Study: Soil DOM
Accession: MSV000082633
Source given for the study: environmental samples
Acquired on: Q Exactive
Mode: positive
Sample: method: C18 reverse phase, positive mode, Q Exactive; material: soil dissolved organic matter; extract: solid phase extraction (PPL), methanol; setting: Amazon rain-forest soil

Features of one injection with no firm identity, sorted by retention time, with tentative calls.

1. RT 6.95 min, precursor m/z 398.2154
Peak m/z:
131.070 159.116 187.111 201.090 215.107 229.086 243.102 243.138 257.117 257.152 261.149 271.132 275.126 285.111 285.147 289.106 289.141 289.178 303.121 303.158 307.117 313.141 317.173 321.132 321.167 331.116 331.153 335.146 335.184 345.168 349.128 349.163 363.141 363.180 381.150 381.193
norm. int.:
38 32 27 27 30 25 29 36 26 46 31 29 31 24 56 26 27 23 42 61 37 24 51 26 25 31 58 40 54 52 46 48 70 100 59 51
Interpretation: Small ions: 159.116 C12H15+, 131.070 C6H11O3+.

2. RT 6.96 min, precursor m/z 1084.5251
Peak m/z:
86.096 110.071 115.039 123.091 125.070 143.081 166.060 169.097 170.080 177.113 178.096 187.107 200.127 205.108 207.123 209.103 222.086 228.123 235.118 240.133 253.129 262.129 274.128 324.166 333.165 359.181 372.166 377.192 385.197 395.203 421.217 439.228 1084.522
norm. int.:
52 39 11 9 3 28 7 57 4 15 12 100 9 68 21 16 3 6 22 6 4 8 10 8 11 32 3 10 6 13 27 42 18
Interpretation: Small ions: 169.097 C8H13N2O2+, 143.081 C6H11N2O2+, 123.091 C7H11N2+, 115.039 C5H7O3+, 110.071 C5H8N3+, 86.096 C5H12N+. Possible markers: 110.071 (histidine immonium), 86.096 (leucine or isoleucine immonium).

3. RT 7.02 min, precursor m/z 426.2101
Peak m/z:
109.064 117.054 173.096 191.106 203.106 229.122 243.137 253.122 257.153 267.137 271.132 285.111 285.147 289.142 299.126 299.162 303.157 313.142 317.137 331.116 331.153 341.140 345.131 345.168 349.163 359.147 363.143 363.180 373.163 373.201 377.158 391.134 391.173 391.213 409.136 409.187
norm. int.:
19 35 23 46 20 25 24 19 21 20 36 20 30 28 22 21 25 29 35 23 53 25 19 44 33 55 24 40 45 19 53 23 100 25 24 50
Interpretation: Small ions: 117.054 C5H9O3+, 109.064 C7H9O+.

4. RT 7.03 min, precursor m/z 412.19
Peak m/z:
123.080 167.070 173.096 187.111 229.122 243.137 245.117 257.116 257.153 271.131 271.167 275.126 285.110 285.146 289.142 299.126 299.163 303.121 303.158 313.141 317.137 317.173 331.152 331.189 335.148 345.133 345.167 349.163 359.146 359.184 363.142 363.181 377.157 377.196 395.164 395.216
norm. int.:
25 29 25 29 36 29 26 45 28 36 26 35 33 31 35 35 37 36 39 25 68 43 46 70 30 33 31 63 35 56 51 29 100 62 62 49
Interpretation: Likely metal adduct ion.

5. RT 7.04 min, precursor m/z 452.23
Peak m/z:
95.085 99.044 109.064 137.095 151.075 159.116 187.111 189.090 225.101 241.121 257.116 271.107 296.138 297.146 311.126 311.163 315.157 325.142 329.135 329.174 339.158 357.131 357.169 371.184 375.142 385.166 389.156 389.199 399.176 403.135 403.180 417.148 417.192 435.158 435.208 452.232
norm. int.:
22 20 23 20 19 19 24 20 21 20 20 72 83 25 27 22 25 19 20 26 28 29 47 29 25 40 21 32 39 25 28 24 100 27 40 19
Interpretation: Small ions: 159.116 C12H15+, 137.095 C9H13O+, 109.064 C7H9O+, 99.044 C5H7O2+, 95.085 C7H11+.

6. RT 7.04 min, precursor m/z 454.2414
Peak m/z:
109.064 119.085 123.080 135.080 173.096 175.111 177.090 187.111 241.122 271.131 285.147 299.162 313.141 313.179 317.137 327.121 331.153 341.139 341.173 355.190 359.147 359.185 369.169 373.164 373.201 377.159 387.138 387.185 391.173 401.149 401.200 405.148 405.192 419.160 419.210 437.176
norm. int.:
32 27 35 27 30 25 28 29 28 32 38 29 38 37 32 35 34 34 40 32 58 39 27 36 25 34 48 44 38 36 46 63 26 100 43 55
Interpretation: Small ions: 135.080 C9H11O+, 123.080 C8H11O+, 119.085 C9H11+, 109.064 C7H9O+.

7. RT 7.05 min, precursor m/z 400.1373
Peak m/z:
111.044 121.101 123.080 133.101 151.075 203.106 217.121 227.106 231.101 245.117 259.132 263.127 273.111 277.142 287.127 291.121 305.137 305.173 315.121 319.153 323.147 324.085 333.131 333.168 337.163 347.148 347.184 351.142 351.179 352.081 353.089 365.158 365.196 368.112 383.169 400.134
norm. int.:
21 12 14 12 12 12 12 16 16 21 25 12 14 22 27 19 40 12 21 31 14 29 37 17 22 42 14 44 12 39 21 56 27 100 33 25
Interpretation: Small ions: 151.075 C9H11O2+, 133.101 C10H13+, 123.080 C8H11O+, 121.101 C9H13+, 111.044 C6H7O2+.

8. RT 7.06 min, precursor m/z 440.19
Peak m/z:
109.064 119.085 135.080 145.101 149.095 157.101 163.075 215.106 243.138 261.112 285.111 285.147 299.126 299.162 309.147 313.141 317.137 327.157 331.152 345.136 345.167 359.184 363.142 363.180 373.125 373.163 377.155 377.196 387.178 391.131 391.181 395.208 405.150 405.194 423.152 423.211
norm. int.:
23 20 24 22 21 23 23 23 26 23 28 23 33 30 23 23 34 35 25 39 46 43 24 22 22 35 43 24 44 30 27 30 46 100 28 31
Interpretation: Small ions: 157.101 C12H13+, 149.095 C10H13O+, 145.101 C11H13+, 135.080 C9H11O+, 119.085 C9H11+, 109.064 C7H9O+.
